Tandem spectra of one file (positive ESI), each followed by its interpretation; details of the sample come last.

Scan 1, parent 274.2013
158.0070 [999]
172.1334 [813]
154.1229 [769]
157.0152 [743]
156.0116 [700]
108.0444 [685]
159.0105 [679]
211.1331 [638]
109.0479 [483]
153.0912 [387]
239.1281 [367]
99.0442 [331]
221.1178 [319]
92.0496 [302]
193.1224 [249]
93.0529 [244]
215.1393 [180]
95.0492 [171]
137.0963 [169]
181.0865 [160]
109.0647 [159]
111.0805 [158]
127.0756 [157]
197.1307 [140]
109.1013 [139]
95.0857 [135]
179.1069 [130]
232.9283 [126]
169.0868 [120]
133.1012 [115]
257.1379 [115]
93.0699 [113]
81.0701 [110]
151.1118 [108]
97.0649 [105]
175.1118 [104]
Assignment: Best ion formula, uncertain: C14H28NO4+. Some main peaks are unassigned, so the spectrum may be mixed. Retention 130 s.

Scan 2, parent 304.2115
99.0443 [999] C5H7O2+
251.1274 [788]
223.1333 [642] C13H19O3+ (loss of C2H11NO2)
95.0493 [619] C6H7O+
269.1382 [585]
241.1437 [534] C13H21O4+ (loss of C2H9NO)
233.1168 [500]
163.1126 [494] C11H15O+
205.1224 [486] C13H17O2+ (loss of C2H13NO3)
109.0651 [476] C7H9O+
125.0601 [447] C7H9O2+
169.0862 [421]
97.0650 [392] C6H9O+
111.0807 [388] C7H11O+
123.0803 [384]
153.0911 [374] C9H13O2+
137.0600 [371] C8H9O2+
191.1064 [366] C12H15O2+
183.1018 [345]
141.0912 [341] C8H13O2+
181.0500 [317]
101.0600 [314] C5H9O2+
118.0497 [302] C4H8NO3+
127.0757 [294] C7H11O2+
95.0855 [289] C7H11+
304.2095 [272] C15H30NO5+ (precursor)
81.0702 [243] C6H9+
209.1179 [167] C12H17O3+ (loss of C3H13NO2)
113.0595 [163] C6H9O2+
139.0751 [160] C8H11O2+
93.0701 [157] C7H9+
149.0960 [154] C10H13O+
137.0967 [153] C9H13O+
165.0918 [151] C10H13O2+
125.0964 [148]
121.1012 [148]
Assignment: A weak lead: CAR 8:0;O, C15H29NO5, [M+H]+. This scan alone may not settle the call. Confidence 0.65. Retention 116 s.

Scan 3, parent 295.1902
135.0805 [999] C9H11O+
139.0503 [966]
159.1170 [872] C12H15+
95.0856 [766] C7H11+
107.0856 [755] C8H11+
99.0441 [731] C5H7O2+
153.0912 [715] C9H13O2+
109.0649 [677] C7H9O+
123.0805 [672]
119.0856 [637] C9H11+
93.0700 [622] C7H9+
137.0962 [590] C9H13O+
125.0961 [571]
149.0963 [442] C10H13O+
99.0806 [432] C6H11O+
111.0805 [409] C7H11O+
177.1274 [393] C12H17O+
201.1275 [367] C14H17O+ (loss of C3H10O3)
127.0754 [363] C7H11O2+
193.1223 [323] C12H17O2+
277.1798 [299] C17H25O3+ (loss of H2O)
157.1014 [297] C12H13+
133.1012 [288] C10H13+
165.0912 [287] C10H13O2+
71.0495 [286] C4H7O+
97.0649 [285] C6H9O+
81.0701 [278] C6H9+
125.0598 [277] C7H9O2+
199.1483 [264] C15H19+ (loss of C2H8O4)
85.0649 [263] C5H9O+
95.0492 [253] C6H7O+
259.1695 [248] C17H23O2+ (loss of 2 H2O)
141.0911 [241] C8H13O2+
167.1068 [234] C10H15O2+
105.0700 [214] C8H9+
161.0964 [213] C11H13O+
Assignment: C17H27O4+; most likely C17H26O4 as [M+H]+. No structure assigned. Confidence 0.81. Retention 165 s.

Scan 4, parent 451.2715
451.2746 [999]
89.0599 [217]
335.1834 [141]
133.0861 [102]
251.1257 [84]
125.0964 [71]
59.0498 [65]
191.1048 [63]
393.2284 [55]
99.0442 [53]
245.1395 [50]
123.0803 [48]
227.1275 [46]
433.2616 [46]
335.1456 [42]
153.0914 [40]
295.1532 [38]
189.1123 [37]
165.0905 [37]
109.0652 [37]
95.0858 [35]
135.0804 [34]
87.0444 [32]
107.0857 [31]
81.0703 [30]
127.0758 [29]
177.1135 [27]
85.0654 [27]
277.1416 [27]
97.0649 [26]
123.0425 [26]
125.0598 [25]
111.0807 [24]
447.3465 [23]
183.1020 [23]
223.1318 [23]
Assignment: Precursor loses H2O to 433.2616. By mass alone: 133.0861 C6H13O3+, 127.0758 C7H11O2+, 111.0807 C7H11O+, 109.0652 C7H9O+, 107.0857 C8H11+, 99.0442 C5H7O2+, 97.0649 C6H9O+, 95.0858 C7H11+, 89.0599 C4H9O2+, 87.0444 C4H7O2+, 85.0654 C5H9O+, 81.0703 C6H9+, 59.0498 C3H7O+. Formula: undetermined. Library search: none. Retention 201 s.

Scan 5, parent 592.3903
89.0598 [999] C4H9O2+
133.0861 [702] C6H13O3+
177.1123 [190] C8H17O4+
87.0442 [110] C4H7O2+
547.3324 [47] C24H51O13+ (loss of C2H7N)
131.0706 [44] C6H11O3+
592.3922 [37] C26H58NO13+ (precursor)
221.1387 [29]
447.3474 [28]
107.0704 [26]
175.0967 [21]
Assignment: C26H58NO13+; most likely C26H54O13 as [M+NH4]+. No structure assigned. Likely class: Organooxygen compounds. Confidence 0.77. Retention 143 s.
Chance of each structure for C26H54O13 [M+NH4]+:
CCOCCOCCOCCOCCOCCOCCOCCOCCOCCOCCOCCOCCO: 0.43
OCCOCCOCCOCCOCCOCCCCOCCOCCOCCOCCOCCOCCO: 0.05
other: 0.52

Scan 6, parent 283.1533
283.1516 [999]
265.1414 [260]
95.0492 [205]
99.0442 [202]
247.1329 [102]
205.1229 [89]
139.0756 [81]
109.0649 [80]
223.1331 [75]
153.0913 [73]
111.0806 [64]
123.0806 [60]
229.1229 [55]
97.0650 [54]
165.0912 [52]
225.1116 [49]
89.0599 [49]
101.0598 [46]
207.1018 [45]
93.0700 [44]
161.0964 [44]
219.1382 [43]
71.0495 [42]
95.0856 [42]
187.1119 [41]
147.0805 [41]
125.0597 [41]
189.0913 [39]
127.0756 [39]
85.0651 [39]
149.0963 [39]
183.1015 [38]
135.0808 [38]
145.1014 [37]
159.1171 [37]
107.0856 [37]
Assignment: Precursor loses 2 H2O to 247.1329, 3 H2O to 229.1229, C2H4O2 to 223.1331, CH2O2 + H2O to 219.1382. By mass alone: 159.1171 C12H15+, 149.0963 C10H13O+, 145.1014 C11H13+, 135.0808 C9H11O+, 127.0756 C7H11O2+, 111.0806 C7H11O+, 109.0649 C7H9O+, 107.0856 C8H11+, 101.0598 C5H9O2+, 99.0442 C5H7O2+, 97.0650 C6H9O+, 95.0856 C7H11+, 95.0492 C6H7O+, 93.0700 C7H9+, 89.0599 C4H9O2+, 85.0651 C5H9O+, 71.0495 C4H7O+. Formula: undetermined. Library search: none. Retention 134 s.

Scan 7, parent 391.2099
391.2109 [999] C20H32NaO6+ (precursor)
149.0236 [397] C8H5O3+
373.1998 [80] C20H30NaO5+ (loss of H2O)
71.0859 [64] C5H11+
59.0497 [53] C3H7O+
99.0442 [46] C5H7O2+
57.0705 [46] C4H9+
333.1676 [45] C17H26NaO5+ (loss of C3H6O)
251.1257 [42] C12H20NaO4+
167.0343 [36] C8H7O4+
123.0807 [32]
125.0962 [32]
109.0651 [31] C7H9O+
137.0599 [30] C8H9O2+
107.0856 [30] C8H11+
89.0598 [27] C4H9O2+
95.0492 [26] C6H7O+
167.0697 [24] C9H11O3+
149.0966 [24] C10H13O+
111.0806 [23] C7H11O+
83.0493 [21] C5H7O+
71.0496 [20] C4H7O+
81.0703 [20] C6H9+
85.0650 [20] C5H9O+
95.0856 [20] C7H11+
153.0914 [20] C9H13O2+
119.0855 [19] C9H11+
135.0802 [18] C9H11O+
93.0700 [17] C7H9+
151.0757 [17] C9H11O2+
165.0913 [16] C10H13O2+
97.0651 [16] C6H9O+
143.1061 [15]
109.1014 [15]
127.0756 [15]
247.1299 [15]
Assignment: C20H32NaO6+; most likely C20H32O6 as [M+Na]+. No structure assigned. Confidence 0.79. Retention 192 s.

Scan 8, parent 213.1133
153.0911 [999] C9H13O2+ (loss of C2H4O2)
177.0913 [888] C11H13O2+ (loss of 2 H2O)
149.0963 [617] C10H13O+ (loss of CH2O2 + H2O)
107.0857 [617] C8H11+
99.0442 [505] C5H7O2+
195.1018 [475] C11H15O3+ (loss of H2O)
93.0700 [419] C7H9+
167.1068 [403] C10H15O2+ (loss of CH2O2)
125.0962 [377]
135.0806 [374] C9H11O+ (loss of C2H6O3)
109.0649 [367] C7H9O+
95.0856 [350] C7H11+
139.0391 [340] C7H7O3+ (loss of C4H10O)
95.0491 [338] C6H7O+
111.0804 [322] C7H11O+
83.0858 [317] C6H11+
169.0861 [309] C9H13O3+ (loss of C2H4O)
196.1329 [303]
131.0856 [280] C10H11+ (loss of CH6O4)
137.0964 [277] C9H13O+ (loss of C2H4O3)
159.0807 [277] C11H11O+ (loss of 3 H2O)
71.0495 [261] C4H7O+
135.1168 [249] C10H15+ (loss of CH2O4)
155.0707 [245] C8H11O3+ (loss of C3H6O)
81.0701 [239] C6H9+
154.0947 [236]
121.1012 [233]
125.0599 [230] C7H9O2+ (loss of C4H8O2)
159.1169 [220]
177.1273 [218]
69.0338 [203] C4H5O+
155.1070 [200] C9H15O2+ (loss of C2H2O2)
195.1385 [185]
119.0858 [176] C9H11+ (loss of C2H6O4)
85.0650 [174] C5H9O+
97.0649 [169] C6H9O+
Assignment: C11H17O4+; most likely C11H16O4 as [M+H]+. No structure assigned. Confidence 0.87. Retention 126 s.

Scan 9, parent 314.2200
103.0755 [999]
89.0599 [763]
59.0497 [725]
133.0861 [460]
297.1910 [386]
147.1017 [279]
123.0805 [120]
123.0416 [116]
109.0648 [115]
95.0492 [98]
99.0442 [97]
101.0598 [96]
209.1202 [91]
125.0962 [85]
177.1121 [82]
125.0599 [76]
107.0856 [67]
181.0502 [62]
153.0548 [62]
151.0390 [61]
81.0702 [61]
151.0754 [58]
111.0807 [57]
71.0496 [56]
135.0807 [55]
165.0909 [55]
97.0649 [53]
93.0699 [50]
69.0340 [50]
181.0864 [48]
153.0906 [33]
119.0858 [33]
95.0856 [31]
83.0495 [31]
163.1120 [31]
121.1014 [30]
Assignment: By mass alone: 135.0807 C9H11O+, 111.0807 C7H11O+, 107.0856 C8H11+, 103.0755 C5H11O2+, 101.0598 C5H9O2+, 99.0442 C5H7O2+, 97.0649 C6H9O+, 95.0492 C6H7O+, 93.0699 C7H9+, 89.0599 C4H9O2+, 81.0702 C6H9+, 71.0496 C4H7O+, 69.0340 C4H5O+, 59.0497 C3H7O+. Formula: undetermined. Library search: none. Retention 120 s.

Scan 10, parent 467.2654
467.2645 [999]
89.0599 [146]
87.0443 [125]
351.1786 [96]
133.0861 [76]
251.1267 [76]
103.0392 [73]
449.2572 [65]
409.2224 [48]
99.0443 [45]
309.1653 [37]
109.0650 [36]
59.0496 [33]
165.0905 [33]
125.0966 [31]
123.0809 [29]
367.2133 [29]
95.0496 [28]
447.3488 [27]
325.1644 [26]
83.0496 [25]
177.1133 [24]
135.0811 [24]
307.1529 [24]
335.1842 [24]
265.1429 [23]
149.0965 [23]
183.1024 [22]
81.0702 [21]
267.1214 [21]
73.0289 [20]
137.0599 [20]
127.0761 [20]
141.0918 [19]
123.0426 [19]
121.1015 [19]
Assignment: By mass alone: 149.0965 C10H13O+, 141.0918 C8H13O2+, 135.0811 C9H11O+, 133.0861 C6H13O3+, 127.0761 C7H11O2+, 109.0650 C7H9O+, 103.0392 C4H7O3+, 99.0443 C5H7O2+, 95.0496 C6H7O+, 89.0599 C4H9O2+, 87.0443 C4H7O2+, 83.0496 C5H7O+, 81.0702 C6H9+, 73.0289 C3H5O2+, 59.0496 C3H7O+. Formula: undetermined. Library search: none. Retention 185 s.

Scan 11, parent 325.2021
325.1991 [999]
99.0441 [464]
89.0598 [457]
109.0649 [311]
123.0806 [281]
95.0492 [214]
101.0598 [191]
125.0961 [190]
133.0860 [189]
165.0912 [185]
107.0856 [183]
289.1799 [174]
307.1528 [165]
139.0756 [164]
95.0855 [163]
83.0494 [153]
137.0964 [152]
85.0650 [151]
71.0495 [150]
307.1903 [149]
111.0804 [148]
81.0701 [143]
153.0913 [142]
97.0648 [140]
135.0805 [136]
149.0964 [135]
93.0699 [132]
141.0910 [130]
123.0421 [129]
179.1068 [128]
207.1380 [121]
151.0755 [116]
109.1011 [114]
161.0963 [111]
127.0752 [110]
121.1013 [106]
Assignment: Ranked ion formulas (unconfirmed): C18H29O5+, score 0.82. If C18H29O5+: peaks explained: 307.1903 C18H27O4+, 289.1799 C18H25O3+, 207.1380 C13H19O2+, 179.1068 C11H15O2+, 165.0912 C10H13O2+, 161.0963 C11H13O+, 153.0913 C9H13O2+, 151.0755 C9H11O2+, 149.0964 C10H13O+, 141.0910 C8H13O2+, 139.0756 C8H11O2+, 137.0964 C9H13O+, 135.0805 C9H11O+, 127.0752 C7H11O2+, 111.0804 C7H11O+, 109.1011 C8H13+, 109.0649 C7H9O+, 107.0856 C8H11+, 101.0598 C5H9O2+, 99.0441 C5H7O2+, 97.0648 C6H9O+, 95.0855 C7H11+, 95.0492 C6H7O+, 93.0699 C7H9+, 85.0650 C5H9O+, 83.0494 C5H7O+, 81.0701 C6H9+, 71.0495 C4H7O+. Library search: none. Retention 160 s.

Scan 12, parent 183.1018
123.0442 [999] C7H7O2+ (loss of C3H8O)
95.0493 [848] C6H7O+ (loss of C4H8O2)
113.9638 [628]
123.0805 [451]
125.0598 [424] C7H9O2+ (loss of C3H6O)
165.0912 [406] C10H13O2+ (loss of H2O)
155.0704 [345] C8H11O3+ (loss of C2H4)
99.0442 [340] C5H7O2+ (loss of C5H8O)
137.0962 [309] C9H13O+ (loss of CH2O2)
131.9743 [306]
95.0856 [284] C7H11+ (loss of C3H4O3)
183.1018 [272] C10H15O3+ (precursor)
140.0469 [257] C7H8O3+•
151.0699 [232]
97.0649 [204] C6H9O+ (loss of C4H6O2)
93.0700 [190] C7H9+ (loss of C3H6O3)
119.0856 [165] C9H11+ (loss of CH2O2 + H2O)
81.0701 [161] C6H9+
147.0806 [161] C10H11O+ (loss of 2 H2O)
56.9653 [149]
159.9694 [147]
150.0622 [130]
140.0594 [124]
141.9588 [116]
109.1013 [115] C8H13+ (loss of C2H2O3)
71.0495 [110] C4H7O+
155.1066 [109] C9H15O2+ (loss of CO)
160.0752 [88]
67.0547 [84] C5H7+
72.9375 [78]
105.0700 [69] C8H9+ (loss of C2H6O3)
133.0286 [65]
127.0755 [64] C7H11O2+ (loss of C3H4O)
159.0675 [54]
124.0475 [53]
55.0548 [51] C4H7+
Assignment: C10H15O3+; most likely C10H14O3 as [M+H]+. No structure assigned. Confidence 0.78. Retention 145 s.

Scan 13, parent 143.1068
97.1013 [999] C7H13+ (loss of CH2O2)
55.0548 [921] C4H7+ (loss of C4H8O2)
79.0181 [859]
83.0857 [608] C6H11+ (loss of C2H4O2)
88.0233 [455]
125.0962 [330]
84.9599 [218]
107.0856 [198] C8H11+ (loss of 2 H2O)
81.0701 [161] C6H9+ (loss of C2H6O2)
69.0703 [144] C5H9+ (loss of C3H6O2)
70.0129 [127]
79.0545 [100] C6H7+ (loss of C2H8O2)
67.0546 [96] C5H7+ (loss of C3H8O2)
69.0339 [95] C4H5O+ (loss of C4H10O)
71.0495 [94] C4H7O+ (loss of C4H8O)
56.9653 [76]
55.0184 [76] C3H3O+ (loss of C5H12O)
85.0650 [70] C5H9O+ (loss of C3H6O)
83.0494 [58] C5H7O+ (loss of C3H8O)
102.9703 [46]
120.0237 [43]
143.1068 [42] C8H15O2+ (precursor)
98.1046 [42]
84.0891 [26]
56.0582 [25]
101.0962 [23]
59.0497 [21]
120.9808 [20]
Assignment: C8H15O2+; most likely C8H14O2 as [M+H]+. No structure assigned. Confidence 0.84. Retention 141 s.

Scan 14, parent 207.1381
207.1382 [999] C13H19O2+ (precursor)
84.9599 [475]
149.0963 [456] C10H13O+ (loss of C3H6O)
143.9969 [241]
189.1275 [138] C13H17O+ (loss of H2O)
102.9703 [109]
107.0857 [103] C8H11+
119.0856 [89] C9H11+ (loss of C4H8O2)
147.1169 [88] C11H15+ (loss of C2H4O2)
125.9864 [87]
165.1275 [74] C11H17O+ (loss of C2H2O)
121.0647 [59] C8H9O+ (loss of C5H10O)
147.0806 [57] C10H11O+ (loss of C3H8O)
123.0806 [56]
109.0648 [55] C7H9O+ (loss of C6H10O)
121.1011 [55]
161.0964 [54] C11H13O+ (loss of C2H6O)
105.0700 [52] C8H9+
137.0961 [51] C9H13O+ (loss of C4H6O)
93.0700 [49] C7H9+
71.0495 [48] C4H7O+
131.0856 [46] C10H11+ (loss of C3H8O2)
99.0441 [45] C5H7O2+
120.9809 [45]
95.0857 [36] C7H11+
133.1013 [35] C10H13+ (loss of C3H6O2)
81.0701 [34] C6H9+
135.0806 [34] C9H11O+ (loss of C4H8O)
161.1327 [34] C12H17+ (loss of CH2O2)
91.0543 [34] C7H7+
95.0492 [33] C6H7O+
171.1172 [33] C13H15+ (loss of 2 H2O)
189.0912 [26]
83.0493 [26] C5H7O+
69.0340 [26] C4H5O+
162.0074 [25]
Assignment: The ion is C13H19O2+. Confidence 1.00. Retention 159 s.

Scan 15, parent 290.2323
209.1539 [999] C13H21O2+ (loss of C2H11NO2)
237.1124 [989]
255.1224 [640]
195.1015 [630]
111.0806 [424] C7H11O+
99.0441 [408] C5H7O2+
123.1170 [352] C9H15+
123.0806 [322]
202.1076 [312]
102.0915 [290]
127.1117 [284] C8H15O+
227.1645 [276] C13H23O3+ (loss of C2H9NO)
101.0597 [257] C5H9O2+
209.1188 [245]
133.1016 [245] C10H13+
273.1326 [241]
81.0702 [238] C6H9+
153.0913 [232] C9H13O2+
109.0651 [205] C7H9O+
85.0649 [205] C5H9O+
109.1018 [204] C8H13+
191.1067 [202]
191.1433 [202] C13H19O+ (loss of C2H13NO3)
149.0965 [200] C10H13O+
151.1119 [198] C10H15O+
119.0859 [196] C9H11+
127.0754 [190] C7H11O2+
143.0944 [186]
237.1482 [185]
95.0855 [182] C7H11+
125.0599 [177] C7H9O2+
135.0804 [174] C9H11O+
219.1030 [172]
71.0495 [166] C4H7O+
125.0961 [162]
107.0855 [159] C8H11+
Assignment: Best ion formula, uncertain: C15H32NO4+. Confidence 0.61. Retention 133 s.

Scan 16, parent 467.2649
467.2649 [999] C23H40NaO8+ (precursor)
351.1790 [187] C17H28NaO6+
265.1416 [122] C13H22NaO4+
99.0442 [119] C5H7O2+
165.0907 [100] C10H13O2+
409.2213 [93]
211.0944 [93] C9H16NaO4+
125.0963 [93]
449.2536 [92] C23H38NaO7+ (loss of H2O)
89.0600 [88] C4H9O2+
223.1303 [79] C11H20NaO3+
251.1259 [79] C12H20NaO4+
123.0421 [79] C5H8NaO2+
109.0653 [72] C7H9O+
133.0862 [67] C6H13O3+
123.0806 [64]
166.0965 [64]
309.1660 [59]
156.0122 [53]
367.2132 [52] C20H31O6+
95.0858 [51] C7H11+
153.0916 [49] C9H13O2+
85.0652 [49] C5H9O+
101.0602 [49] C5H9O2+
365.1976 [48] C20H29O6+
81.0704 [48] C6H9+
83.0495 [47] C5H7O+
95.0494 [46] C6H7O+
151.0758 [45] C9H11O2+
139.0762 [44] C8H11O2+
141.0920 [44] C8H13O2+
109.1016 [42] C8H13+
107.0860 [42] C8H11+
71.0497 [41] C4H7O+
225.1116 [41] C12H17O4+
267.1221 [40] C14H19O5+
Assignment: C23H40NaO8+; most likely C23H40O8 as [M+Na]+. No structure assigned. Confidence 0.81. Retention 197 s.

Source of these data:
Organism: Homo sapiens
Mass spectrometer: Q Exactive
Method: C18 positive ESI, Q Exactive
Clinical group: healthy
Material: nasal cavity
Extract: ethanol-water (9:1)
Dataset: Amerindians UrbanizationGradient
MassIVE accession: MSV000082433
